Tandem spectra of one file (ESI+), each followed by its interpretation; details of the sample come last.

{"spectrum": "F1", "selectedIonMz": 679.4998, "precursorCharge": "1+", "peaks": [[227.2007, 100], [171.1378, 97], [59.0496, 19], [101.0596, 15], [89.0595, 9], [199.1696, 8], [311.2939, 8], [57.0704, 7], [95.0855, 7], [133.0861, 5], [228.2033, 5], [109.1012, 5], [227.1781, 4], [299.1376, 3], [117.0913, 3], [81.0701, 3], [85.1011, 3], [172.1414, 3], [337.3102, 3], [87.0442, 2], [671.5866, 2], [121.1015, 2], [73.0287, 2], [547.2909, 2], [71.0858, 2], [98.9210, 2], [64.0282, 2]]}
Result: [M+H]+ of C36H70O11; probably CCCCCCCCCCCC(=O)OCCOCCOCCOCCOCCOCCOCCOCCOC(=O)CCCCCCC or a near isomer. Elutes at 8.6 min.
Assigned peaks: 57.0704: C4H9+; 59.0496: C3H7O+; 89.0595: C4H9O2+; 95.0855: C7H11+; 101.0596: C5H9O2+; 109.1012: C8H13+; 171.1378: C10H19O2+; 199.1696: C12H23O2+; 227.2007: C14H27O2+; 311.2939: C20H39O2+
Chance of each structure for C36H70O11 [M+H]+: 71% CCCCCCCCCCCC(=O)OCCOCCOCCOCCOCCOCCOCCOCCOC(=O)CCCCCCC; 29% other

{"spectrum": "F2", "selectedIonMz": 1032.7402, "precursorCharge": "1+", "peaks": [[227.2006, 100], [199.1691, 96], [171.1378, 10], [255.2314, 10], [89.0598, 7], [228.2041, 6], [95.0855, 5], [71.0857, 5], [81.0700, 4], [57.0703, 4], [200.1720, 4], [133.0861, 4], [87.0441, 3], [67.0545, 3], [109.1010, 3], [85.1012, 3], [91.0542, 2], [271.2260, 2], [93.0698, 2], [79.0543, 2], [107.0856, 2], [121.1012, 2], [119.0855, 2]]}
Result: By mass alone: 95.0855 C7H11+, 89.0598 C4H9O2+, 71.0857 C5H11+. No formula scored well. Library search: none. Elutes at 8.7 min.

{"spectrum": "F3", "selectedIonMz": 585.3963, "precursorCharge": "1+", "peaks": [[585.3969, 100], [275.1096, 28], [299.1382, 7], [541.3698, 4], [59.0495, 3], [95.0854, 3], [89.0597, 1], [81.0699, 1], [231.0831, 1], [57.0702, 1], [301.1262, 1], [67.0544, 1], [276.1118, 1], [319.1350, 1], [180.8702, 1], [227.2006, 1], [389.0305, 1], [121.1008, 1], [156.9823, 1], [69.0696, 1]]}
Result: [M+Na]+ of C30H58O9; a weak lead is CCCCCCCCCCCCCCCCCC(=O)OCCOCCOCCOCCOCCOCC(=O)O or something close to it. Elutes at 8.5 min.
Assigned peaks: 57.0702: C4H9+; 59.0495: C3H7O+; 81.0699: C6H9+; 89.0597: C4H9O2+; 95.0854: C7H11+; 231.0831: C8H16NaO6+; 275.1096: C10H20NaO7+; 541.3698: C28H54NaO8+ loss of C2H4O; 585.3969: C30H58NaO9+ precursor
Chance of each structure for C30H58O9 [M+Na]+: 66% CCCCCCCCCCCCCCCCCC(=O)OCCOCCOCCOCCOCCOCC(=O)O; 34% other

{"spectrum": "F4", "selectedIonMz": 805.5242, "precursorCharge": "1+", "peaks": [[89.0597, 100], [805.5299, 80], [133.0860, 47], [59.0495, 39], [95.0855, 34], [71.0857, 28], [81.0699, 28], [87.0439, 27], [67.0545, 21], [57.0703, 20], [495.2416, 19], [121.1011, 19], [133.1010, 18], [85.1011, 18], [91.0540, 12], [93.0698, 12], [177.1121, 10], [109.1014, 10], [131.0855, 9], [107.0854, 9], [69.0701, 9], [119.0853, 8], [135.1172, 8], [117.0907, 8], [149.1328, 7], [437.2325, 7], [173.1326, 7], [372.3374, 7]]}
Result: C40H78NaO14+; most likely C40H78O14 as [M+Na]+. No structure assigned. A better scan would help confirm this. Elutes at 8.4 min.
Assigned peaks: 57.0703: C4H9+; 59.0495: C3H7O+; 67.0545: C5H7+; 69.0701: C5H9+; 71.0857: C5H11+; 81.0699: C6H9+; 85.1011: C6H13+; 87.0439: C4H7O2+; 89.0597: C4H9O2+; 91.0540: C7H7+; 93.0698: C7H9+; 95.0855: C7H11+; 107.0854: C8H11+; 109.1014: C8H13+; 117.0907: C6H13O2+; 119.0853: C9H11+; 121.1011: C9H13+; 131.0855: C10H11+; 135.1172: C10H15+; 149.1328: C11H17+; 173.1326: C13H17+; 177.1121: C8H17O4+; 437.2325: C27H33O5+; 805.5299: C40H78NaO14+ precursor
Chance of each structure for C40H78O14 [M+Na]+: 39% CCCCCCCCCCCCCCCCCC(=O)OCCOCCOCCOCCOCCOCCOCCOCCOCCOCCOCC(=O)O; 61% other

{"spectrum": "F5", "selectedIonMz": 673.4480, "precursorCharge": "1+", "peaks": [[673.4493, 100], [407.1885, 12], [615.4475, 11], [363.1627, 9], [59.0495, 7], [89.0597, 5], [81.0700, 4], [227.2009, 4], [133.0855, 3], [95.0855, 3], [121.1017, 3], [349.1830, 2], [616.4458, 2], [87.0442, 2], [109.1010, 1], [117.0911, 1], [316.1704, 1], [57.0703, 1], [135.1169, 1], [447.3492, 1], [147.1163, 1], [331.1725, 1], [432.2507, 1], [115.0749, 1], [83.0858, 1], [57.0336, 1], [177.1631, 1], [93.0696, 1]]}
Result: [M+Na]+ of C34H66O11; a weak lead is CCCCCCCCCCCCCCCCCC(=O)OCCOCCOCCOCCOCCOCCOCCOCC(=O)O or something close to it. Likely class: Carboxylic acids and derivatives. Elutes at 8.4 min.
Assigned peaks: 57.0336: C3H5O+; 57.0703: C4H9+; 59.0495: C3H7O+; 81.0700: C6H9+; 83.0858: C6H11+; 87.0442: C4H7O2+; 89.0597: C4H9O2+; 93.0696: C7H9+; 95.0855: C7H11+; 109.1010: C8H13+; 115.0749: C6H11O2+; 117.0911: C6H13O2+; 121.1017: C9H13+; 135.1169: C10H15+; 147.1163: C11H15+; 177.1631: C13H21+; 227.2009: C14H27O2+; 331.1725: C14H28NaO7+; 349.1830: C14H30NaO8+; 363.1627: C14H28NaO9+; 407.1885: C16H32NaO10+; 615.4475: C34H63O9+ loss of H3NaO2; 673.4493: C34H66NaO11+ precursor
Chance of each structure for C34H66O11 [M+Na]+: 57% CCCCCCCCCCCCCCCCCC(=O)OCCOCCOCCOCCOCCOCCOCCOCC(=O)O; 43% other

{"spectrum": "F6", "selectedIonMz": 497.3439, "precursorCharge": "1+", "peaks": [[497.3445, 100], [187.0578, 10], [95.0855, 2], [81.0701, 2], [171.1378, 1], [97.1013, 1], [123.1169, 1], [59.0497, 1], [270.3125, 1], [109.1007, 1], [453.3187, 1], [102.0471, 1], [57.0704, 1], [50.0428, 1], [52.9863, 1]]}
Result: C26H50NaO7+; most likely C26H50O7 as [M+Na]+. No structure assigned. Elutes at 8.5 min.
Assigned peaks: 57.0704: C4H9+; 59.0497: C3H7O+; 81.0701: C6H9+; 95.0855: C7H11+; 97.1013: C7H13+; 109.1007: C8H13+; 123.1169: C9H15+; 171.1378: C10H19O2+; 187.0578: C6H12NaO5+; 497.3445: C26H50NaO7+ precursor

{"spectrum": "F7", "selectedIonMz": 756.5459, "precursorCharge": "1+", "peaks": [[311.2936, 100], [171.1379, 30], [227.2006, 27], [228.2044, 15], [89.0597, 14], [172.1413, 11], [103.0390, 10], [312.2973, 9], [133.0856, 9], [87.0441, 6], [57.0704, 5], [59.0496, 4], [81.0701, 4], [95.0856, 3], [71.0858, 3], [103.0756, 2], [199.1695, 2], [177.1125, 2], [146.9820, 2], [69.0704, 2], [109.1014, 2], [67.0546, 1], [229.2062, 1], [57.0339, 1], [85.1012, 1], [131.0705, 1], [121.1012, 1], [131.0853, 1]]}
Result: [M+NH4]+ of C38H74O13; a weak lead is CCCCCCCCCCCCCCCCCC(=O)OCCOCCOCCOCCOCCOCCOCCOCCOCCOCC(=O)O or something close to it. Elutes at 8.4 min.
Assigned peaks: 57.0704: C4H9+; 59.0496: C3H7O+; 87.0441: C4H7O2+; 89.0597: C4H9O2+; 103.0390: C4H7O3+; 171.1379: C10H19O2+; 227.2006: C14H27O2+; 311.2936: C20H39O2+
Chance of each structure for C38H74O13 [M+NH4]+: 70% CCCCCCCCCCCCCCCCCC(=O)OCCOCCOCCOCCOCCOCCOCCOCCOCCOCC(=O)O; 30% other

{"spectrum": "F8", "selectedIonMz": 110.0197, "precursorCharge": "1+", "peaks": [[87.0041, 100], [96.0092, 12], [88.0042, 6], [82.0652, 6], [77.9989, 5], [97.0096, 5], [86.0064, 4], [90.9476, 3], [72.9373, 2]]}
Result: Reads as magnesium adduct ion (MgC2H4N3O+). Elutes at 8.6 min.

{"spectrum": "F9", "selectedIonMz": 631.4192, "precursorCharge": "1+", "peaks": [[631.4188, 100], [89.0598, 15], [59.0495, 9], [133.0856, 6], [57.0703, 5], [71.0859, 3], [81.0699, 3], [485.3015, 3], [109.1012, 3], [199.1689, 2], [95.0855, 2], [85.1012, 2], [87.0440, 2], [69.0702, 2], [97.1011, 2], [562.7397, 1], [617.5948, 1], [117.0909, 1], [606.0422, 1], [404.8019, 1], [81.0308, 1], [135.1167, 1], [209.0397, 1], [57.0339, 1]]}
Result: Ranked ion formulas (unconfirmed): C37H59O8+, score 0.58. If right, neutral C37H58O8, [M+H]+. Under C37H59O8+: main product ions: 199.1689 C12H23O2+, 135.1167 C10H15+, 117.0909 C6H13O2+, 109.1012 C8H13+, 97.1011 C7H13+, 95.0855 C7H11+, 87.0440 C4H7O2+, 85.1012 C6H13+, 81.0699 C6H9+, 71.0859 C5H11+, 69.0702 C5H9+, 59.0495 C3H7O+, 57.0703 C4H9+, 57.0339 C3H5O+. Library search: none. Elutes at 8.6 min.

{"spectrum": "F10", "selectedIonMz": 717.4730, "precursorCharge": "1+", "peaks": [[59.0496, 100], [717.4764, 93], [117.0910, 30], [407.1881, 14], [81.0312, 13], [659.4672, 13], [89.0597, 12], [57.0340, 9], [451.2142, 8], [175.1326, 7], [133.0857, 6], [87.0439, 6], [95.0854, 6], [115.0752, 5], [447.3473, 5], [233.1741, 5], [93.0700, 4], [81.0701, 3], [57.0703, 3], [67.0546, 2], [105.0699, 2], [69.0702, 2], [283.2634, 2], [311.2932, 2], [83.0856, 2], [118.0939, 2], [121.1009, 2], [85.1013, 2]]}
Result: [M+Na]+ of C36H70O12; a weak lead is CCCCCCCCCCCCCCCCCC(=O)OCCOCCOCCOCCOCCOCCOCCOCCOCC(=O)O or something close to it. Elutes at 8.4 min.
Assigned peaks: 57.0340: C3H5O+; 59.0496: C3H7O+; 81.0312: C3H6NaO+; 87.0439: C4H7O2+; 89.0597: C4H9O2+; 93.0700: C7H9+; 95.0854: C7H11+; 115.0752: C6H11O2+; 117.0910: C6H13O2+; 175.1326: C9H19O3+; 233.1741: C12H25O4+; 407.1881: C16H32NaO10+; 451.2142: C18H36NaO11+; 659.4672: C34H68NaO10+ loss of C2H2O2; 717.4764: C36H70NaO12+ precursor
Chance of each structure for C36H70O12 [M+Na]+: 68% CCCCCCCCCCCCCCCCCC(=O)OCCOCCOCCOCCOCCOCCOCCOCCOCC(=O)O; 32% other

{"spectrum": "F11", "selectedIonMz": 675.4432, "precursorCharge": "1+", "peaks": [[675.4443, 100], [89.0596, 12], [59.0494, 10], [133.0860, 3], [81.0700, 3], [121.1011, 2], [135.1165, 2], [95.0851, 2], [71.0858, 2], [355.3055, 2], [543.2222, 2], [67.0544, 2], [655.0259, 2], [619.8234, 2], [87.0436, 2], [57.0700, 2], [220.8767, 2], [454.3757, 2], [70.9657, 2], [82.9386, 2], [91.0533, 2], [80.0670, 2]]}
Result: By mass alone: 135.1165 C10H15+, 121.1011 C9H13+, 95.0851 C7H11+, 89.0596 C4H9O2+, 87.0436 C4H7O2+, 81.0700 C6H9+, 71.0858 C5H11+, 67.0544 C5H7+, 59.0494 C3H7O+, 57.0700 C4H9+. Possible markers: 89.0596 (polyethylene glycol unit). No formula scored well. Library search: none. Elutes at 8.5 min.

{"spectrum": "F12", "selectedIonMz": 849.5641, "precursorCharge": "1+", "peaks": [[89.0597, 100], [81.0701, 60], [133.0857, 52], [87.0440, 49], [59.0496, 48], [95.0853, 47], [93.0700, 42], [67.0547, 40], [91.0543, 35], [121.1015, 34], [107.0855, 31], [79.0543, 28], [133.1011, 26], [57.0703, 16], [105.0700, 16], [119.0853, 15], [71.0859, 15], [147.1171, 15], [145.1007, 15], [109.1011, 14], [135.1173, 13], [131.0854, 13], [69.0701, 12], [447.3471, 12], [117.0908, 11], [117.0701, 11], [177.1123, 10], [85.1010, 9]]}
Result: Best ion formula, uncertain: C45H82N2NaO9S+. Another ion of the same compound would help confirm this. Elutes at 8.4 min.
Assigned peaks: 57.0703: C4H9+; 59.0496: C3H7O+; 67.0547: C5H7+; 69.0701: C5H9+; 71.0859: C5H11+; 79.0543: C6H7+; 81.0701: C6H9+; 85.1010: C6H13+; 87.0440: C4H7O2+; 91.0543: C7H7+; 93.0700: C7H9+; 95.0853: C7H11+; 105.0700: C8H9+; 107.0855: C8H11+; 109.1011: C8H13+; 117.0701: C9H9+; 117.0908: C6H13O2+; 119.0853: C9H11+; 121.1015: C9H13+; 131.0854: C10H11+; 135.1173: C10H15+; 145.1007: C11H13+; 147.1171: C11H15+; 447.3471: C28H47O4+

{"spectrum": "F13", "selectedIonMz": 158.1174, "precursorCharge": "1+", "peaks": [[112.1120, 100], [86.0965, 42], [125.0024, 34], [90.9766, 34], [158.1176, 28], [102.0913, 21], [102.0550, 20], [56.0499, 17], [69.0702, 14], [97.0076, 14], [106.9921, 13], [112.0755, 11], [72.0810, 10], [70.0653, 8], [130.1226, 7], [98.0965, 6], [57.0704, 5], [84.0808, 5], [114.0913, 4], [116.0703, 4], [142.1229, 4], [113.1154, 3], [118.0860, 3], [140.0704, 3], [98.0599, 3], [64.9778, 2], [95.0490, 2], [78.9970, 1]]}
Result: C8H16NO2+; most likely C8H15NO2 as [M+H]+. No structure assigned. Elutes at 8.4 min.
Assigned peaks: 56.0499: C3H6N+ loss of C5H10O2; 57.0704: C4H9+ loss of C4H7NO2; 69.0702: C5H9+ loss of C3H7NO2; 70.0653: C4H8N+ loss of C4H8O2; 72.0810: C4H10N+ loss of C4H6O2; 84.0808: C5H10N+ loss of C3H6O2; 86.0965: C5H12N+ loss of C3H4O2; 98.0965: C6H12N+ loss of C2H4O2; 102.0550: C4H8NO2+ loss of C4H8; 102.0913: C5H12NO+ loss of C3H4O; 112.0755: C6H10NO+ loss of C2H6O; 112.1120: C7H14N+ loss of CH2O2; 130.1226: C7H16NO+ loss of CO; 158.1176: C8H16NO2+ precursor

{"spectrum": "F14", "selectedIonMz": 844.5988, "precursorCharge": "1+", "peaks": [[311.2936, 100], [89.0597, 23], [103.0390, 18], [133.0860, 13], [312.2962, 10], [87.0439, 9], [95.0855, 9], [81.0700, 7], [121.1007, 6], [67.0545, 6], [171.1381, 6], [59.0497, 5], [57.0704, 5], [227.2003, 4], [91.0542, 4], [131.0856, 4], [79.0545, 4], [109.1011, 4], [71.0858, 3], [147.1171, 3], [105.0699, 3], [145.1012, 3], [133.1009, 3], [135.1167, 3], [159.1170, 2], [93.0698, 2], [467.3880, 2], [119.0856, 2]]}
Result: [M+NH4]+ of C42H82O15; a weak lead is CCCCCCCCCCCCCCCCCC(=O)OCCOCCOCCOCCOCCOCCOCCOCCOCCOCCOCCOCC(=O)O or something close to it. Elutes at 8.4 min.
Assigned peaks: 57.0704: C4H9+; 59.0497: C3H7O+; 67.0545: C5H7+; 81.0700: C6H9+; 87.0439: C4H7O2+; 89.0597: C4H9O2+; 91.0542: C7H7+; 95.0855: C7H11+; 103.0390: C4H7O3+; 121.1007: C9H13+; 171.1381: C10H19O2+; 227.2003: C14H27O2+; 311.2936: C20H39O2+
Chance of each structure for C42H82O15 [M+NH4]+: 66% CCCCCCCCCCCCCCCCCC(=O)OCCOCCOCCOCCOCCOCCOCCOCCOCCOCCOCCOCC(=O)O; 34% other

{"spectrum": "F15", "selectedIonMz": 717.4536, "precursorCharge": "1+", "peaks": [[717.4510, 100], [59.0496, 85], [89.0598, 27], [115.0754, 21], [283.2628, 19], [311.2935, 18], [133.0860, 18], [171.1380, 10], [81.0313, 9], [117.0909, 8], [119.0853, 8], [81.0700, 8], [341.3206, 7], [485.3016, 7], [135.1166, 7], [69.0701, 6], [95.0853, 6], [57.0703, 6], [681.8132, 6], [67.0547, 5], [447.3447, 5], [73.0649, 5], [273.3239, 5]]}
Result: By mass alone: 171.1380 C10H19O2+, 135.1166 C10H15+, 119.0853 C9H11+, 115.0754 C6H11O2+, 95.0853 C7H11+, 89.0598 C4H9O2+, 81.0700 C6H9+, 73.0649 C4H9O+, 69.0701 C5H9+, 67.0547 C5H7+, 59.0496 C3H7O+, 57.0703 C4H9+. Possible markers: 89.0598 (polyethylene glycol unit). Ranked ion formulas (unconfirmed): C39H66NaO10+, score 0.10. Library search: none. Elutes at 8.6 min.

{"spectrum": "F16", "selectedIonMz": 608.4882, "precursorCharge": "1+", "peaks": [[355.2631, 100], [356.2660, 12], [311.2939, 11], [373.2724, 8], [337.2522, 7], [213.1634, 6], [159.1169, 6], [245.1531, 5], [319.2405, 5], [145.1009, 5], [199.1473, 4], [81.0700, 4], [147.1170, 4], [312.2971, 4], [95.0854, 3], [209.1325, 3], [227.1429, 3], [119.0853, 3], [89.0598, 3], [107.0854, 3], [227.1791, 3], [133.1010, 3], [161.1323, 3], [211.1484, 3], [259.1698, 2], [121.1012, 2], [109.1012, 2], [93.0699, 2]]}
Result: Best ion formula, uncertain: C36H66NO6+. Much of the strong signal is not assigned to this ion. Elutes at 8.4 min.

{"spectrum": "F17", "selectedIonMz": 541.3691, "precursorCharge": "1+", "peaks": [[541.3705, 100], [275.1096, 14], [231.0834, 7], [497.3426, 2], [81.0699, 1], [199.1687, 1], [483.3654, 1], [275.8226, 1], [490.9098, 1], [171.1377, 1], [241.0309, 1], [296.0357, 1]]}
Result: [M+Na]+ of C28H54O8; a weak lead is CCCCCCCCCCCCCCCCCC(=O)OCCOCCOCCOCCOCC(=O)O or something close to it. A better scan would help confirm this. Elutes at 8.5 min.
Assigned peaks: 81.0699: C6H9+; 171.1377: C10H19O2+; 199.1687: C12H23O2+; 231.0834: C8H16NaO6+; 275.1096: C10H20NaO7+; 497.3426: C26H50NaO7+ loss of C2H4O; 541.3705: C28H54NaO8+ precursor
Chance of each structure for C28H54O8 [M+Na]+: 68% CCCCCCCCCCCCCCCCCC(=O)OCCOCCOCCOCCOCC(=O)O; 32% other

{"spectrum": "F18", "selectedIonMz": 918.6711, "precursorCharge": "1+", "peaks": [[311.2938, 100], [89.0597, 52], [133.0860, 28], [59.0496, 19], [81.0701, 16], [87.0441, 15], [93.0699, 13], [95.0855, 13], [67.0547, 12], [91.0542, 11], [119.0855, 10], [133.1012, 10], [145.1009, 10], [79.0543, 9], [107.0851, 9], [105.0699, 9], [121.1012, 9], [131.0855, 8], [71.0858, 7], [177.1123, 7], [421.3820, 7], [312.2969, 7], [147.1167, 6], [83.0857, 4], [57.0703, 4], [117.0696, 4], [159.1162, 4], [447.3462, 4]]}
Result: [M+NH4]+ of C46H92O16; a weak lead is CCCCCCCCCCCCCCCCCC(=O)OCCOCCOCCOCCOCCOCCOCCOCCOCCOCCOCCOCCOCCOCCO or something close to it. Elutes at 8.4 min.
Assigned peaks: 57.0703: C4H9+; 59.0496: C3H7O+; 67.0547: C5H7+; 71.0858: C5H11+; 79.0543: C6H7+; 81.0701: C6H9+; 83.0857: C6H11+; 87.0441: C4H7O2+; 89.0597: C4H9O2+; 91.0542: C7H7+; 93.0699: C7H9+; 95.0855: C7H11+; 105.0699: C8H9+; 107.0851: C8H11+; 117.0696: C9H9+; 119.0855: C9H11+; 121.1012: C9H13+; 131.0855: C10H11+; 145.1009: C11H13+; 147.1167: C11H15+; 177.1123: C8H17O4+; 311.2938: C20H39O2+; 421.3820: C31H49+
Chance of each structure for C46H92O16 [M+NH4]+: 62% CCCCCCCCCCCCCCCCCC(=O)OCCOCCOCCOCCOCCOCCOCCOCCOCCOCCOCCOCCOCCOCCO; 38% other

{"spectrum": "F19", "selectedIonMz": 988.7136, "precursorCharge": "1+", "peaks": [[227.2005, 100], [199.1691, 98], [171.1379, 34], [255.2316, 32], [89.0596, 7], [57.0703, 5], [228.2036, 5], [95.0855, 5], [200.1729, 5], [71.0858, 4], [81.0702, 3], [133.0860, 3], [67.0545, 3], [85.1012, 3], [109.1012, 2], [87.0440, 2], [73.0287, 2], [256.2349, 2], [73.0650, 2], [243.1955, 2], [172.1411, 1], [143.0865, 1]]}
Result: C50H102NO17+; most likely C50H98O17 as [M+NH4]+. No structure assigned. Elutes at 8.7 min.
Assigned peaks: 57.0703: C4H9+; 89.0596: C4H9O2+; 95.0855: C7H11+; 171.1379: C10H19O2+; 199.1691: C12H23O2+; 227.2005: C14H27O2+; 255.2316: C16H31O2+
Chance of each structure for C50H98O17 [M+NH4]+: 16% CCCCCCCCCCCC(=O)OCCOCCOCCOCCOCCOCCOCCOCCOCCOCCOCCOCCOCCOCCOC(=O)CCCCCCCCC (in silico); 84% other

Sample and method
Organism: Homo sapiens
MS platform: Q Exactive
Study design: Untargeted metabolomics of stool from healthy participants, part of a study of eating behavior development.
Clinical group: healthy
Extract: ethanol-water (9:1)
Method: C18 RP-UHPLC, Q Exactive, positive mode
Material: stool
Study: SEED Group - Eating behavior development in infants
Keywords: Metabolomics
Accession: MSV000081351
